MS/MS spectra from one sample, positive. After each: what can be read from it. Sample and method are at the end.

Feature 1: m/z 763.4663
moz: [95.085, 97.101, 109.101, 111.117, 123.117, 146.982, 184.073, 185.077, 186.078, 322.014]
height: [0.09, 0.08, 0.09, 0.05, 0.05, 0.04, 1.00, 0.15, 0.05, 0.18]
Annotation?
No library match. No formula scored well. Fragments with one fitting formula: 123.117 C9H15+, 111.117 C8H15+, 109.101 C8H13+, 97.101 C7H13+, 95.085 C7H11+. It comes off at 63.4 min.

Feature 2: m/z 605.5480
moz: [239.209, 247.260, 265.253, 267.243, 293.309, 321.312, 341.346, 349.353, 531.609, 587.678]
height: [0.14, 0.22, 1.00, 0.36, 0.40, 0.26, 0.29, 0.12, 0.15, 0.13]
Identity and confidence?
Ion formula probably C39H73O4+. It comes off at 63.4 min.

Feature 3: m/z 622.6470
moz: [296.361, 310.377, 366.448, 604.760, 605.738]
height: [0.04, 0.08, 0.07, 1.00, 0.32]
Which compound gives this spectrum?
Composition C41H84NO2+; not identified further. This scan alone may not settle the call. It comes off at 64.0 min.

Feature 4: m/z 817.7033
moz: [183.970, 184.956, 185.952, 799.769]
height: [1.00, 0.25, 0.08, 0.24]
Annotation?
Ion formula probably C47H96N2O6P+. What was isolated is the M+2 isotope of that ion. It comes off at 63.4 min.

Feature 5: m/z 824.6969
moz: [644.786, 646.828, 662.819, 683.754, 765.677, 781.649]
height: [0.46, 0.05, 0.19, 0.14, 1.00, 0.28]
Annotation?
Ion formula probably C49H94NO8+. This scan alone may not settle the call. It comes off at 63.8 min.

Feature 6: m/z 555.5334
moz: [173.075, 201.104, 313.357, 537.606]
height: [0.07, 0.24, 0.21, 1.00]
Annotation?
Ion formula probably C35H71O4+. This scan alone may not settle the call. Much of the strong signal is not assigned to this ion. It comes off at 63.3 min.

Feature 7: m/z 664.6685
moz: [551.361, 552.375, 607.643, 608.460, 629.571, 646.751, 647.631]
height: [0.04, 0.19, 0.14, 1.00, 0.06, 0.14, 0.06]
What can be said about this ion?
Reads as inorganic or metal-containing ion. This scan alone may not settle the call. Confidence 0.78. It comes off at 64.1 min.

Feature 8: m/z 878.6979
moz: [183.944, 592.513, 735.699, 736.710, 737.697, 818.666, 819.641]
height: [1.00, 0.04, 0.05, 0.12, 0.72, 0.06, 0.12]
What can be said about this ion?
Ion formula probably C52H97NO7P+. This ion alone may not settle the call. It comes off at 63.8 min.

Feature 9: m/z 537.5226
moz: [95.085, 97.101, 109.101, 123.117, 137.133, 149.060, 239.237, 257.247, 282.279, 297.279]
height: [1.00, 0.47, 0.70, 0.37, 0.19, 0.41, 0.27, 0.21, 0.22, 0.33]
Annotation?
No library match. Formula candidates: C35H69O3+ (90% of fragment height). Top candidate: [M+H]+ of C35H68O3. Assuming C35H69O3+: fragment formulas: 297.279 C19H37O2+, 257.247 C16H33O2+, 239.237 C16H31O+, 137.133 C10H17+, 123.117 C9H15+, 109.101 C8H13+, 97.101 C7H13+, 95.085 C7H11+. It comes off at 63.3 min.

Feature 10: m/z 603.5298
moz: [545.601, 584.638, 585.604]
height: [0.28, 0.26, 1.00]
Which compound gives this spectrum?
Ion formula probably C39H71O4+. This scan alone may not settle the call. It comes off at 63.6 min.

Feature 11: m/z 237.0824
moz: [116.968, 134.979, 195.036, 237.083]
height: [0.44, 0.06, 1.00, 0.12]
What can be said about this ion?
Likely calcium adduct ion: CaC8H21O3S+. Confidence 0.93. It comes off at 63.9 min.

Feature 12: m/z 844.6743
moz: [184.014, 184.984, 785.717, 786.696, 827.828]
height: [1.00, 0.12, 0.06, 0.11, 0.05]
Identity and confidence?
Ion formula probably C48H95NO8P+. This scan alone may not settle the call. It comes off at 64.4 min.

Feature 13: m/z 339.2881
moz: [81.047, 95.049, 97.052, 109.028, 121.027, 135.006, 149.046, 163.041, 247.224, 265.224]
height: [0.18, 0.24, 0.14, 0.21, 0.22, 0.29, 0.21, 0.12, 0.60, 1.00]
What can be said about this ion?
Ion formula probably C21H39O3+. This scan alone may not settle the call. Much of the strong signal is not assigned to this ion. It comes off at 63.6 min.

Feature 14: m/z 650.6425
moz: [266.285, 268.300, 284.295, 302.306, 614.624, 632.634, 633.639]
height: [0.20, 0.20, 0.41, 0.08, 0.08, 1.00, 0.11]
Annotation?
Tentatively the lipid Cer 42:1;O2 (C42H83NO3, [M+H]+). Confidence 0.67. It comes off at 64.4 min.
Peak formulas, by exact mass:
  266.285 C18H36N+
  268.300 C18H38N+
  284.295 C18H38NO+
  302.306 C18H40NO2+
  614.624 C42H80NO+ (2 H2O lost)
  632.634 C42H82NO2+ (H2O lost)

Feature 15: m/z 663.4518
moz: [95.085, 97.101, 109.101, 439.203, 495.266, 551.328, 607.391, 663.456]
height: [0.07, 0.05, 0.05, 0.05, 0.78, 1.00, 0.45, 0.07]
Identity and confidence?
Likely Tris(2,4-di-tert-butylphenyl)phosphate, CC(C)(C)c1ccc(OP(=O)(Oc2ccc(C(C)(C)C)cc2C(C)(C)C)Oc2ccc(C(C)(C)C)cc2C(C)(C)C)c(C(C)(C)C)c1 or a close isomer (C42H63O4P, [M+H]+). Likely class: Organic phosphoric acids and derivatives. Confidence 0.74. It comes off at 64.1 min.
Peak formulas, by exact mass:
  95.085 C7H11+
  97.101 C7H13+
  109.101 C8H13+
  439.203 C26H32O4P+
  495.266 C30H40O4P+
  551.328 C34H48O4P+
  607.391 C38H56O4P+ (C4H8 lost)
  663.456 C42H64O4P+ (precursor)
Chance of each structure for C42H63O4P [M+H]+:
  Tris(2,4-di-tert-butylphenyl)phosphate, CC(C)(C)c1ccc(OP(=O)(Oc2ccc(C(C)(C)C)cc2C(C)(C)C)Oc2ccc(C(C)(C)C)cc2C(C)(C)C)c(C(C)(C)C)c1 (39%)
  tris(3,5-ditert-butylphenyl) phosphate, CC(C)(C)c1cc(OP(=O)(Oc2cc(C(C)(C)C)cc(C(C)(C)C)c2)Oc2cc(C(C)(C)C)cc(C(C)(C)C)c2)cc(C(C)(C)C)c1 (4%)
  other (57%)

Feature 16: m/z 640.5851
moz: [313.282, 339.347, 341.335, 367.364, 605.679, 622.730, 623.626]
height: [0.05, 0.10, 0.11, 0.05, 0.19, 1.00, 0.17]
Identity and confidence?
Ion formula probably C39H78NO5+. This scan alone may not settle the call. Much of the strong signal is not assigned to this ion. It comes off at 63.4 min.

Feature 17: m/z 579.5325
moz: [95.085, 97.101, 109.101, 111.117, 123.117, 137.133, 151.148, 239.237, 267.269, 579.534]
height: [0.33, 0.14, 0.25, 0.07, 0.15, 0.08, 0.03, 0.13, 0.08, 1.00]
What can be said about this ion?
Ion formula probably C37H71O4+. It comes off at 63.2 min.
Peak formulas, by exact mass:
  95.085 C7H11+
  97.101 C7H13+
  109.101 C8H13+
  111.117 C8H15+
  123.117 C9H15+
  137.133 C10H17+
  151.148 C11H19+
  239.237 C16H31O+
  267.269 C18H35O+
  579.534 C37H71O4+ (precursor)

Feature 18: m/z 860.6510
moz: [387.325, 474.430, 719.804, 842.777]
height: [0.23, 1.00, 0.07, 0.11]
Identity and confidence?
Composition C51H91NO7P+; not identified further. This scan alone may not settle the call. Confidence 0.91. It comes off at 63.7 min.
Peak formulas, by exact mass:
  387.325 C26H43O2+
  474.430 C31H56NO2+

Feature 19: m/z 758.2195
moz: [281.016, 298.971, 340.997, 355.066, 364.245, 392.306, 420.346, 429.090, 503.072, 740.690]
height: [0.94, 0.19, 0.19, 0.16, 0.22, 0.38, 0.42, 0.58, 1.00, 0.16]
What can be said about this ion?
Reads as siloxane background ion. This scan alone may not settle the call. Confidence 0.93. It comes off at 63.7 min.

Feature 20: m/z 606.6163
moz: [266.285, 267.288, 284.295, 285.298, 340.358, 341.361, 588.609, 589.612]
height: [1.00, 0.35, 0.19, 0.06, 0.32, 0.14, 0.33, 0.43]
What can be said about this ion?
Likely formula C40H79NO2 ([M+H]+, ion C40H80NO2+). Confidence 0.89. It comes off at 64.1 min.
Peak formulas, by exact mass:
  266.285 C18H36N+
  284.295 C18H38NO+
  340.358 C22H46NO+
  588.609 C40H78NO+ (H2O lost)
Chance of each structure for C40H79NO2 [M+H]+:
  N-[(E,2S,3R)-3-hydroxyoctadec-4-en-2-yl]docosanamide, CCCCCCCCCCCCCC=CC(O)C(C)NC(=O)CCCCCCCCCCCCCCCCCCCCC (30%)
  other (70%)

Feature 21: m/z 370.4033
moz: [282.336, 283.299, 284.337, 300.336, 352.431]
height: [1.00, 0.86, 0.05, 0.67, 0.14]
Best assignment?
Composition C24H52NO+; not identified further. This scan alone may not settle the call. It comes off at 63.9 min.

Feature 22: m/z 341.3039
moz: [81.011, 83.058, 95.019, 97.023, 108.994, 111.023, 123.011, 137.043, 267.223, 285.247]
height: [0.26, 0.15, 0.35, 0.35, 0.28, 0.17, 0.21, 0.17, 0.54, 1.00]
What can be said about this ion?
Ion formula probably C21H41O3+. Much of the strong signal is not assigned to this ion. It comes off at 63.4 min.

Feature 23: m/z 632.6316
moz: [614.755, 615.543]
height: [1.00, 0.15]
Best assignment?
Reads as inorganic or metal-containing ion. Confidence 0.80. It comes off at 64.1 min.

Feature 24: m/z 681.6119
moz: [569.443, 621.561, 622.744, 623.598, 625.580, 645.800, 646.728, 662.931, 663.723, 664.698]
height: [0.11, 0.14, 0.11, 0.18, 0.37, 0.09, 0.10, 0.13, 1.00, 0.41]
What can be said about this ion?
Reads as inorganic or metal-containing ion. Confidence 0.65. It comes off at 63.7 min.

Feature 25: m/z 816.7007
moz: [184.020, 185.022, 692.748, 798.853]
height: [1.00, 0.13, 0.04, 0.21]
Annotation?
Composition C47H96N2O6P+; not identified further. What was isolated is the M+1 isotope of that ion. It comes off at 64.2 min.

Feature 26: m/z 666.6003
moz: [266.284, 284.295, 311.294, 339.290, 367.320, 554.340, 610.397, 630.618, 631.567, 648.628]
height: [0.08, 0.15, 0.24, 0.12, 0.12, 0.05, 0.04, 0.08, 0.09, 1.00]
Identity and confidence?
Composition C41H80NO5+; not identified further. Much of the strong signal is not assigned to this ion. It comes off at 63.6 min.

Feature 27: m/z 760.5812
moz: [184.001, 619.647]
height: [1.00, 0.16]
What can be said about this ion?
Probably PC 34:1, C42H82NO8P, as [M+H]+. Confidence 0.72. It comes off at 64.2 min.
Peak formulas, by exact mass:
  184.001 C3H7NO6P+

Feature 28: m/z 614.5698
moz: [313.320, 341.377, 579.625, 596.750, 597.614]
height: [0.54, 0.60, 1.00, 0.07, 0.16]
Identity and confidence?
Ion formula probably C37H76NO5+. Much of the strong signal is not assigned to this ion. It comes off at 63.2 min.

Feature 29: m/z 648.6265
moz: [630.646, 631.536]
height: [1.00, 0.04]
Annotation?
Reads as inorganic or metal-containing ion. Confidence 0.80. It comes off at 63.8 min.

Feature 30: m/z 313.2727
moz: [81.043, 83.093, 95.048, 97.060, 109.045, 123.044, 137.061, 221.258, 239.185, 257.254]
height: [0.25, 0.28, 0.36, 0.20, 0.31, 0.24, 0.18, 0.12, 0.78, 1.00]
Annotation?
Ion formula probably C19H37O3+. This scan alone may not settle the call. Much of the strong signal is not assigned to this ion. It comes off at 63.2 min.

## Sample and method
Species: Homo sapiens
Mass spectrometer: LTQ Orbitrap Velos
Method: lipidomics, positive mode
Material: Calu-3 2B4 cells
Time: 0 hours
Treatment: icMERS-CoV infection
Dataset: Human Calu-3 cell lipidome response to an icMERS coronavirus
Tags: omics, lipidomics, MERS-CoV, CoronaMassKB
